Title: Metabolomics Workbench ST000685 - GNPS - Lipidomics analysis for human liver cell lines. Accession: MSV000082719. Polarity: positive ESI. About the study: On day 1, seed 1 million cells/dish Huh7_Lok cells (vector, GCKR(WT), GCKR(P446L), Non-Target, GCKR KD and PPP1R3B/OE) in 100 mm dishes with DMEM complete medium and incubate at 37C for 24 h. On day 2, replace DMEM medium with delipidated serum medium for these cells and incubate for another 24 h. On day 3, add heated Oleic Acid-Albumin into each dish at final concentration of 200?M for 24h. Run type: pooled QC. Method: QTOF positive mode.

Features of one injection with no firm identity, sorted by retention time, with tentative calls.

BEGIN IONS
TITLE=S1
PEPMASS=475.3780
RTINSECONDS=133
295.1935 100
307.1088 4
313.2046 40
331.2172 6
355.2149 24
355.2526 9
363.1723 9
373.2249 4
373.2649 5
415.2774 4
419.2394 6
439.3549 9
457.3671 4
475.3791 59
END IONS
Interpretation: Best ion formula, uncertain: C30H51O4+. The call may need more than this one scan. Some main peaks are unassigned, so the spectrum may be mixed.

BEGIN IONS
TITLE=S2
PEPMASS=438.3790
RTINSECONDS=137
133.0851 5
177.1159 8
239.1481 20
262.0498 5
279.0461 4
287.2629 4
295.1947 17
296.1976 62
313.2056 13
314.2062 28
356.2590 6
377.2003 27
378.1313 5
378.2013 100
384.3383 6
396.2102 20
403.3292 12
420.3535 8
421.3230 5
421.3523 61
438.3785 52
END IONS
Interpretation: Best ion formula, uncertain: C23H52NO6+. A better scan would help confirm this. Some main peaks are unassigned, so the spectrum may be mixed.

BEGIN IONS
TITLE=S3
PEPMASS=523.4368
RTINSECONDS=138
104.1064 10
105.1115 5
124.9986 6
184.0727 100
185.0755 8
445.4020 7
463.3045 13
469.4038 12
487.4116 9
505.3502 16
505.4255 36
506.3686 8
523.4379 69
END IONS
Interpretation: Mass differences fit H2O to 505.4255, 3 H2O to 469.4038. Fragments with one fitting formula: 104.1064 C5H14NO+.

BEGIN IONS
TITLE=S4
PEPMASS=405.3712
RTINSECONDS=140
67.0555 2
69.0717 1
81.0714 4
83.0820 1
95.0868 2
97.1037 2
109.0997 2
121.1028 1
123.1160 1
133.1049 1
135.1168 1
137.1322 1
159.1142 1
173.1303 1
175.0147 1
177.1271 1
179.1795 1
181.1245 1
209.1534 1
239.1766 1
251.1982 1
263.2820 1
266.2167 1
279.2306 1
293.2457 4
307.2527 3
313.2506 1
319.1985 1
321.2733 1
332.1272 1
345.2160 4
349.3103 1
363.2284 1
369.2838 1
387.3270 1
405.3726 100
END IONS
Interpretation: Fragments with one fitting formula: 137.1322 C10H17+, 135.1168 C10H15+, 123.1160 C9H15+.

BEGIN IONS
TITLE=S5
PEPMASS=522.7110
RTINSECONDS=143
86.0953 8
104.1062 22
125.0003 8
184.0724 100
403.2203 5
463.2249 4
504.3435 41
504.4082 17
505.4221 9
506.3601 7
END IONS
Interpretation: Fragments with one fitting formula: 104.1062 C5H14NO+, 86.0953 C5H12N+. Commonly read as 104.1062 (choline), though other structures fit.

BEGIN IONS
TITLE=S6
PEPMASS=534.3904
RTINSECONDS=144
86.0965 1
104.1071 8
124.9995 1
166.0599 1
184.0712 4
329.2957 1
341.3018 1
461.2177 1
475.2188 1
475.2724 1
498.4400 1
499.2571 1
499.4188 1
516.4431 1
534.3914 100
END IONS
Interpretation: Fragments with one fitting formula: 104.1071 C5H14NO+, 86.0965 C5H12N+. Commonly read as 104.1071 (choline), though other structures fit.

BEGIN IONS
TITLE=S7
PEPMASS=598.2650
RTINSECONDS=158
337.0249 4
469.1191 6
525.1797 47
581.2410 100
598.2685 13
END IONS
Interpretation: Unknown.

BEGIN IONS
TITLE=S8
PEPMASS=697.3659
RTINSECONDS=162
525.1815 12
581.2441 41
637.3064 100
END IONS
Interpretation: Candidate ion formulas, none certain: C32H57O16+ (96% of fragment height).

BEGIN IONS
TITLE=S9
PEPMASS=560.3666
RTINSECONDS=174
104.1064 4 C5H14NO+
146.9813 2 C2H5NaO4P+
355.3204 3 C22H43O3+
501.2957 42 C24H47NaO7P+ (C3H9N lost)
560.3693 100 C27H56NNaO7P+ (precursor)
END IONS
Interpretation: Likely formula C27H56NO7P ([M+Na]+, ion C27H56NNaO7P+). Class: Glycerophospholipids. (p = 0.95)

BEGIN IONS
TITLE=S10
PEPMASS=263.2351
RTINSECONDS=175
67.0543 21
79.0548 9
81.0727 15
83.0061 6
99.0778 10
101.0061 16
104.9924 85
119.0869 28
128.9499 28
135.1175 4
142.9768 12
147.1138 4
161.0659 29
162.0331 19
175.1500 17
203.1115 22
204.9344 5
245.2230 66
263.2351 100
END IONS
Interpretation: Mass differences fit H2O to 245.2230. Fragments with one fitting formula: 67.0543 C5H7+.

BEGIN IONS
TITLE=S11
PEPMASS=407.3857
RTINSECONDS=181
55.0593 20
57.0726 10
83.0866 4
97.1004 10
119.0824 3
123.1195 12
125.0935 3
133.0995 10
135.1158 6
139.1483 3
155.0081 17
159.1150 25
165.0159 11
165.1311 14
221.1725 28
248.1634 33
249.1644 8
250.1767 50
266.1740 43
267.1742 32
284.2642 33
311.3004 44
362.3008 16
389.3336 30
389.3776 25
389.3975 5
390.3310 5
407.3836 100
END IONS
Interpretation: Fragments with one fitting formula: 139.1483 C10H19+, 135.1158 C10H15+, 97.1004 C7H13+.

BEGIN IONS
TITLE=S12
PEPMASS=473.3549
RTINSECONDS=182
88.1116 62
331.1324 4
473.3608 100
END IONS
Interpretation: Fragments with one fitting formula: 88.1116 C5H14N+. Candidate ion formulas, none certain: C32H45N2O+ (68% of fragment height).

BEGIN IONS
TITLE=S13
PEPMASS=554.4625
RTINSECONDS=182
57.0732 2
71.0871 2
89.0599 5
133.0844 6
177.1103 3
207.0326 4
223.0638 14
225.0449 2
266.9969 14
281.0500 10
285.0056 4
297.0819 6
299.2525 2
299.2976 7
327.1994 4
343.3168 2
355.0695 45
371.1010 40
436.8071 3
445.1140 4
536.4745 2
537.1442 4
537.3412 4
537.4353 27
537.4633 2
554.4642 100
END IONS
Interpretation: Mass differences fit NH3 to 537.4353. Fragments with one fitting formula: 89.0599 C4H9O2+.

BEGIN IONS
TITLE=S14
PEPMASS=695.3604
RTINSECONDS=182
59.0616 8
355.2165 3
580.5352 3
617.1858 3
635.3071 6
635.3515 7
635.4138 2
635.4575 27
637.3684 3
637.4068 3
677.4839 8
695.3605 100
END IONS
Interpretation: Best ion formula, uncertain: C35H57N2O8P2+. Another ion of the same compound would help confirm this.

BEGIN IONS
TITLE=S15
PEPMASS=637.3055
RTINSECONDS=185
337.0224 5 C11H15O8P2+
393.0866 5 C15H23O8P2+
469.1177 3 C21H27O8P2+
525.1798 16 C25H35O8P2+
581.2423 54 C29H43O8P2+ (C4H8 lost)
637.3053 100 C33H51O8P2+ (precursor)
END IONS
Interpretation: Best ion formula, uncertain: C33H51O8P2+. Another ion of the same compound would help confirm this. (p = 0.75)

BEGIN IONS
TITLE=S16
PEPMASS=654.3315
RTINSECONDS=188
525.1809 10 C25H35O8P2+
581.2459 42
637.3053 100 C33H51O8P2+ (NH3 lost)
654.3314 23 C33H54NO8P2+ (precursor)
END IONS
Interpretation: [M+NH4]+ of C33H50O8P2; best candidate, uncertain: CC(C)(C)c1ccc(OP2(=O)OCC3(CO2)COP(=O)(Oc2ccc(C(C)(C)C)cc2C(C)(C)C)OC3)c(C(C)(C)C)c1. (p = 0.63).
Possible structures for C33H50O8P2 [M+NH4]+ (probability): CC(C)(C)c1ccc(OP2(=O)OCC3(CO2)COP(=O)(Oc2ccc(C(C)(C)C)cc2C(C)(C)C)OC3)c(C(C)(C)C)c1: 0.63; something else: 0.37
